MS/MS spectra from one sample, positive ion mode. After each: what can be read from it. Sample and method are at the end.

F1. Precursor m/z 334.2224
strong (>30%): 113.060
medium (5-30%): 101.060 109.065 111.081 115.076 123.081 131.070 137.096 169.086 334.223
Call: C16H32NO6+; most likely C16H28O6 as [M+NH4]+. No structure assigned. Retention time: 246 s.
Peak assignments: m/z 334.223 C16H32NO6+ precursor; m/z 137.096 C9H13O+ (C7H19NO5 lost); m/z 115.076 C6H11O2+; m/z 113.060 C6H9O2+; m/z 111.081 C7H11O+; m/z 109.065 C7H9O+; m/z 101.060 C5H9O2+

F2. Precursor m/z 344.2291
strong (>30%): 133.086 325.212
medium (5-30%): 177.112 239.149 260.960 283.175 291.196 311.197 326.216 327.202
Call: [M+NH4]+ of C14H30O8; best candidate, uncertain: heptaethylene glycol, OCCOCCOCCOCCOCCOCCOCCO. A better scan would help confirm this. Retention time: 35 s.
Peak assignments: m/z 327.202 C14H31O8+ (NH3 lost); m/z 283.175 C12H27O7+ (C2H7NO lost); m/z 239.149 C10H23O6+ (C4H11NO2 lost); m/z 177.112 C8H17O4+ (C6H17NO4 lost)
Possible structures for C14H30O8 [M+NH4]+ (probability): heptaethylene glycol, OCCOCCOCCOCCOCCOCCOCCO: 53%; not listed: 47%

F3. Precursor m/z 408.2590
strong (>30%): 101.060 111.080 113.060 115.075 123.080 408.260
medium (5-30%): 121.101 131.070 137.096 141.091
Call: C19H38NO8+; most likely C19H34O8 as [M+NH4]+. No structure assigned. Retention time: 296 s.
Peak assignments: m/z 408.260 C19H38NO8+ precursor; m/z 141.091 C8H13O2+; m/z 137.096 C9H13O+; m/z 115.075 C6H11O2+; m/z 113.060 C6H9O2+; m/z 111.080 C7H11O+; m/z 101.060 C5H9O2+

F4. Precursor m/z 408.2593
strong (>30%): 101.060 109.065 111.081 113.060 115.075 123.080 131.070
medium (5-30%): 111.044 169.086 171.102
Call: C19H38NO8+; most likely C19H34O8 as [M+NH4]+. No structure assigned. Retention time: 280 s.
Peak assignments: m/z 171.102 C9H15O3+; m/z 115.075 C6H11O2+; m/z 113.060 C6H9O2+; m/z 111.081 C7H11O+; m/z 111.044 C6H7O2+; m/z 109.065 C7H9O+; m/z 101.060 C5H9O2+

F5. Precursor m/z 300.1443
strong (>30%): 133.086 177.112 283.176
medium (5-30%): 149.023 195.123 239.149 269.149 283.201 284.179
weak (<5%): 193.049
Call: Tentative composition C14H22NO6+. Retention time: 51 s.
Peak assignments: m/z 195.123 C8H19O5+ (C6H3NO lost); m/z 177.112 C8H17O4+ (C6H5NO2 lost); m/z 149.023 C8H5O3+ (C6H17NO3 lost)

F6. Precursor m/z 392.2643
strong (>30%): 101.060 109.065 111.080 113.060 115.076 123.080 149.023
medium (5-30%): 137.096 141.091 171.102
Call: C19H38NO7+; most likely C19H34O7 as [M+NH4]+. No structure assigned. Retention time: 246 s.
Peak assignments: m/z 171.102 C9H15O3+; m/z 149.023 C8H5O3+; m/z 141.091 C8H13O2+; m/z 137.096 C9H13O+; m/z 115.076 C6H11O2+; m/z 113.060 C6H9O2+; m/z 111.080 C7H11O+; m/z 109.065 C7H9O+; m/z 101.060 C5H9O2+

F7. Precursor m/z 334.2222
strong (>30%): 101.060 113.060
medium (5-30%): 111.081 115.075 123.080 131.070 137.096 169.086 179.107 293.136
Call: C16H32NO6+; most likely C16H28O6 as [M+NH4]+. No structure assigned. Retention time: 226 s.
Peak assignments: m/z 179.107 C11H15O2+ (C5H17NO4 lost); m/z 137.096 C9H13O+ (C7H19NO5 lost); m/z 115.075 C6H11O2+; m/z 113.060 C6H9O2+; m/z 111.081 C7H11O+; m/z 101.060 C5H9O2+

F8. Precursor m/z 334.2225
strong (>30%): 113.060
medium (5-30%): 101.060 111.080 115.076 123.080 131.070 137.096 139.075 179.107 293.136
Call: C16H32NO6+; most likely C16H28O6 as [M+NH4]+. No structure assigned. Retention time: 215 s.
Peak assignments: m/z 179.107 C11H15O2+ (C5H17NO4 lost); m/z 139.075 C8H11O2+ (C8H21NO4 lost); m/z 137.096 C9H13O+ (C7H19NO5 lost); m/z 115.076 C6H11O2+; m/z 113.060 C6H9O2+; m/z 111.080 C7H11O+; m/z 101.060 C5H9O2+

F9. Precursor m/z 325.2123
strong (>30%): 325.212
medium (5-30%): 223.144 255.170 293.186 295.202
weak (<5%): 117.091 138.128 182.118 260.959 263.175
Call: C17H29N2O4+; most likely C17H28N2O4 as [M+H]+. No structure assigned. Retention time: 57 s.
Peak assignments: m/z 325.212 C17H29N2O4+ precursor; m/z 295.202 C16H27N2O3+ (CH2O lost); m/z 293.186 C16H25N2O3+ (CH4O lost); m/z 263.175 C15H23N2O2+ (C2H6O2 lost); m/z 255.170 C13H23N2O3+ (C4H6O lost); m/z 223.144 C12H19N2O2+ (C5H10O2 lost); m/z 182.118 C10H16NO2+ (C7H13NO2 lost); m/z 138.128 C9H16N+ (C8H13NO4 lost); m/z 117.091 C6H13O2+

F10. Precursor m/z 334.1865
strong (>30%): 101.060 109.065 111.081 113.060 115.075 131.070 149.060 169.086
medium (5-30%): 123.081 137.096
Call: C15H28NO7+; most likely C15H24O7 as [M+NH4]+. No structure assigned. Retention time: 264 s.
Peak assignments: m/z 149.060 C9H9O2+ (C6H19NO5 lost); m/z 137.096 C9H13O+ (C6H15NO6 lost); m/z 115.075 C6H11O2+; m/z 113.060 C6H9O2+; m/z 111.081 C7H11O+; m/z 109.065 C7H9O+; m/z 101.060 C5H9O2+

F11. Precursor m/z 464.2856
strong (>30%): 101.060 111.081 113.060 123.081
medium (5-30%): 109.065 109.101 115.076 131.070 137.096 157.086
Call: C22H42NO9+; most likely C22H38O9 as [M+NH4]+. No structure assigned. Retention time: 373 s.
Peak assignments: m/z 157.086 C8H13O3+; m/z 137.096 C9H13O+; m/z 115.076 C6H11O2+; m/z 113.060 C6H9O2+; m/z 111.081 C7H11O+; m/z 109.101 C8H13+; m/z 109.065 C7H9O+; m/z 101.060 C5H9O2+

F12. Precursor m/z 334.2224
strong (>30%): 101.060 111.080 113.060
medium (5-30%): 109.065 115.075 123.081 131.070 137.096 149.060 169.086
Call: C16H32NO6+; most likely C16H28O6 as [M+NH4]+. No structure assigned. Retention time: 251 s.
Peak assignments: m/z 149.060 C9H9O2+ (C7H23NO4 lost); m/z 137.096 C9H13O+ (C7H19NO5 lost); m/z 115.075 C6H11O2+; m/z 113.060 C6H9O2+; m/z 111.080 C7H11O+; m/z 109.065 C7H9O+; m/z 101.060 C5H9O2+

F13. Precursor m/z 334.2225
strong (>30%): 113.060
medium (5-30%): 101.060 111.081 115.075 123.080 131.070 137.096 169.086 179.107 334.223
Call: C16H32NO6+; most likely C16H28O6 as [M+NH4]+. No structure assigned. Retention time: 241 s.
Peak assignments: m/z 334.223 C16H32NO6+ precursor; m/z 179.107 C11H15O2+ (C5H17NO4 lost); m/z 137.096 C9H13O+ (C7H19NO5 lost); m/z 115.075 C6H11O2+; m/z 113.060 C6H9O2+; m/z 111.081 C7H11O+; m/z 101.060 C5H9O2+

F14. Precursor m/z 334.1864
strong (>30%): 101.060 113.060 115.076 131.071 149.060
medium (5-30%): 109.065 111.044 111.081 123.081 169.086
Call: C15H28NO7+; most likely C15H24O7 as [M+NH4]+. No structure assigned. Retention time: 270 s.
Peak assignments: m/z 149.060 C9H9O2+ (C6H19NO5 lost); m/z 115.076 C6H11O2+; m/z 113.060 C6H9O2+; m/z 111.081 C7H11O+; m/z 111.044 C6H7O2+; m/z 109.065 C7H9O+; m/z 101.060 C5H9O2+

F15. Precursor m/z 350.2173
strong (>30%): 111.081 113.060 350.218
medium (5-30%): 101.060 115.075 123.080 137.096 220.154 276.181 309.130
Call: Tentative composition C16H32NO7+. Retention time: 273 s.
Peak assignments: m/z 350.218 C16H32NO7+ precursor; m/z 276.181 C13H26NO5+ (C3H6O2 lost); m/z 220.154 C10H22NO4+ (C6H10O3 lost); m/z 137.096 C9H13O+; m/z 115.075 C6H11O2+; m/z 113.060 C6H9O2+; m/z 111.081 C7H11O+; m/z 101.060 C5H9O2+

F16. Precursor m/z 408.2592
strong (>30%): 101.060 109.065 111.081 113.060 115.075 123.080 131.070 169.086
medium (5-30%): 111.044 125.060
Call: C19H38NO8+; most likely C19H34O8 as [M+NH4]+. No structure assigned. Retention time: 270 s.
Peak assignments: m/z 125.060 C7H9O2+; m/z 115.075 C6H11O2+; m/z 113.060 C6H9O2+; m/z 111.081 C7H11O+; m/z 111.044 C6H7O2+; m/z 109.065 C7H9O+; m/z 101.060 C5H9O2+

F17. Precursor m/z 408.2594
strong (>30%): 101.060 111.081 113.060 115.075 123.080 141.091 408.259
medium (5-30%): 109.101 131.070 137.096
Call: C19H38NO8+; most likely C19H34O8 as [M+NH4]+. No structure assigned. Retention time: 291 s.
Peak assignments: m/z 408.259 C19H38NO8+ precursor; m/z 141.091 C8H13O2+; m/z 137.096 C9H13O+; m/z 115.075 C6H11O2+; m/z 113.060 C6H9O2+; m/z 111.081 C7H11O+; m/z 109.101 C8H13+; m/z 101.060 C5H9O2+

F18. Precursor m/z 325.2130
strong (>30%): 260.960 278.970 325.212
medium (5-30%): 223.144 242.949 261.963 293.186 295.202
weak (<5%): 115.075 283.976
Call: Tentative composition C17H29N2O4+. A better scan would help confirm this. Some main peaks are unassigned, so the spectrum may be mixed. Retention time: 36 s.

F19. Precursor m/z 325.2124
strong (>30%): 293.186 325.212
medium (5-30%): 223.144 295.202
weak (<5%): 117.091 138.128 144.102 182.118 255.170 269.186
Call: C17H29N2O4+; most likely C17H28N2O4 as [M+H]+. No structure assigned. Retention time: 51 s.
Peak assignments: m/z 325.212 C17H29N2O4+ precursor; m/z 295.202 C16H27N2O3+ (CH2O lost); m/z 293.186 C16H25N2O3+ (CH4O lost); m/z 269.186 C14H25N2O3+ (C3H4O lost); m/z 255.170 C13H23N2O3+ (C4H6O lost); m/z 223.144 C12H19N2O2+ (C5H10O2 lost); m/z 182.118 C10H16NO2+ (C7H13NO2 lost); m/z 144.102 C7H14NO2+ (C10H15NO2 lost); m/z 138.128 C9H16N+ (C8H13NO4 lost); m/z 117.091 C6H13O2+

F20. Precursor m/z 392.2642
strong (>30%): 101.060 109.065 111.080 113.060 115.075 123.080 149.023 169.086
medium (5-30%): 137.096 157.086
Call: C19H38NO7+; most likely C19H34O7 as [M+NH4]+. No structure assigned. Retention time: 252 s.
Peak assignments: m/z 157.086 C8H13O3+; m/z 149.023 C8H5O3+; m/z 137.096 C9H13O+; m/z 115.075 C6H11O2+; m/z 113.060 C6H9O2+; m/z 111.080 C7H11O+; m/z 109.065 C7H9O+; m/z 101.060 C5H9O2+

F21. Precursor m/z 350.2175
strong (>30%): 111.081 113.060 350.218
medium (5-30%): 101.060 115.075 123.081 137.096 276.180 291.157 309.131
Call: Tentative composition C16H32NO7+. Retention time: 267 s.
Peak assignments: m/z 350.218 C16H32NO7+ precursor; m/z 276.180 C13H26NO5+ (C3H6O2 lost); m/z 137.096 C9H13O+; m/z 115.075 C6H11O2+; m/z 113.060 C6H9O2+; m/z 111.081 C7H11O+; m/z 101.060 C5H9O2+

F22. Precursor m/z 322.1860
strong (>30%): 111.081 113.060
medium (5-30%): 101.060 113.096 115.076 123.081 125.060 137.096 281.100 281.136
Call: C14H28NO7+; most likely C14H24O7 as [M+NH4]+. No structure assigned. Retention time: 273 s.
Peak assignments: m/z 137.096 C9H13O+ (C5H15NO6 lost); m/z 125.060 C7H9O2+ (C7H19NO5 lost); m/z 115.076 C6H11O2+; m/z 113.096 C7H13O+; m/z 113.060 C6H9O2+; m/z 111.081 C7H11O+; m/z 101.060 C5H9O2+

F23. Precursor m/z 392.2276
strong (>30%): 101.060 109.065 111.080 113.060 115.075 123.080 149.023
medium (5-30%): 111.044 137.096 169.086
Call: Tentative composition C18H34NO8+. Retention time: 250 s.
Peak assignments: m/z 149.023 C8H5O3+; m/z 137.096 C9H13O+; m/z 115.075 C6H11O2+; m/z 113.060 C6H9O2+; m/z 111.080 C7H11O+; m/z 111.044 C6H7O2+; m/z 109.065 C7H9O+; m/z 101.060 C5H9O2+

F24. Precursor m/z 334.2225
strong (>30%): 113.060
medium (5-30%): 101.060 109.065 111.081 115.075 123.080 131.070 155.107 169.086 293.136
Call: C16H32NO6+; most likely C16H28O6 as [M+NH4]+. No structure assigned. Retention time: 210 s.
Peak assignments: m/z 155.107 C9H15O2+ (C7H17NO4 lost); m/z 115.075 C6H11O2+; m/z 113.060 C6H9O2+; m/z 111.081 C7H11O+; m/z 109.065 C7H9O+; m/z 101.060 C5H9O2+

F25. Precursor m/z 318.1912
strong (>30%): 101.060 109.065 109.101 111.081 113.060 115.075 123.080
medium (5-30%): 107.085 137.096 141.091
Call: C15H28NO6+; most likely C15H24O6 as [M+NH4]+. No structure assigned. Retention time: 321 s.
Peak assignments: m/z 141.091 C8H13O2+ (C7H15NO4 lost); m/z 137.096 C9H13O+ (C6H15NO5 lost); m/z 115.075 C6H11O2+; m/z 113.060 C6H9O2+; m/z 111.081 C7H11O+; m/z 109.101 C8H13+; m/z 109.065 C7H9O+; m/z 107.085 C8H11+; m/z 101.060 C5H9O2+

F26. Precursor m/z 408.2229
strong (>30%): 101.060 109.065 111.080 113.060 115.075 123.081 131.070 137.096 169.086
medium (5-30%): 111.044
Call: C18H34NO9+; most likely C18H30O9 as [M+NH4]+. No structure assigned. Retention time: 271 s.
Peak assignments: m/z 137.096 C9H13O+; m/z 115.075 C6H11O2+; m/z 113.060 C6H9O2+; m/z 111.080 C7H11O+; m/z 111.044 C6H7O2+; m/z 109.065 C7H9O+; m/z 101.060 C5H9O2+

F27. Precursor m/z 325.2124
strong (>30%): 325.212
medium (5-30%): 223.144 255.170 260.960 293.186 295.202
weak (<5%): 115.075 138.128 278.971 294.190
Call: C17H29N2O4+; most likely C17H28N2O4 as [M+H]+. No structure assigned. Retention time: 46 s.
Peak assignments: m/z 325.212 C17H29N2O4+ precursor; m/z 295.202 C16H27N2O3+ (CH2O lost); m/z 293.186 C16H25N2O3+ (CH4O lost); m/z 255.170 C13H23N2O3+ (C4H6O lost); m/z 223.144 C12H19N2O2+ (C5H10O2 lost); m/z 138.128 C9H16N+ (C8H13NO4 lost); m/z 115.075 C6H11O2+

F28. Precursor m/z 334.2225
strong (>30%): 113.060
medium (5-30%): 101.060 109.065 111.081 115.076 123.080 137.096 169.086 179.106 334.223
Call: C16H32NO6+; most likely C16H28O6 as [M+NH4]+. No structure assigned. Retention time: 231 s.
Peak assignments: m/z 334.223 C16H32NO6+ precursor; m/z 179.106 C11H15O2+ (C5H17NO4 lost); m/z 137.096 C9H13O+ (C7H19NO5 lost); m/z 115.076 C6H11O2+; m/z 113.060 C6H9O2+; m/z 111.081 C7H11O+; m/z 109.065 C7H9O+; m/z 101.060 C5H9O2+

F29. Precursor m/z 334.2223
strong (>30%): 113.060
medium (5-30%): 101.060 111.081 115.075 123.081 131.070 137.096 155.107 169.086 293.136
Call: C16H32NO6+; most likely C16H28O6 as [M+NH4]+. No structure assigned. Retention time: 221 s.
Peak assignments: m/z 155.107 C9H15O2+ (C7H17NO4 lost); m/z 137.096 C9H13O+ (C7H19NO5 lost); m/z 115.075 C6H11O2+; m/z 113.060 C6H9O2+; m/z 111.081 C7H11O+; m/z 101.060 C5H9O2+

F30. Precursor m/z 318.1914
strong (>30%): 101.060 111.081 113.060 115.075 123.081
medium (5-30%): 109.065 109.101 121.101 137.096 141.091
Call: C15H28NO6+; most likely C15H24O6 as [M+NH4]+. No structure assigned. Retention time: 331 s.
Peak assignments: m/z 141.091 C8H13O2+ (C7H15NO4 lost); m/z 137.096 C9H13O+ (C6H15NO5 lost); m/z 115.075 C6H11O2+; m/z 113.060 C6H9O2+; m/z 111.081 C7H11O+; m/z 109.101 C8H13+; m/z 109.065 C7H9O+; m/z 101.060 C5H9O2+

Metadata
Mass spectrometer: Q Exactive
Sample: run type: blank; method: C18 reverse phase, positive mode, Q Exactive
Study: Populus trees 153 microbial isolates
Keywords: Populus tree, Plant-microbiome
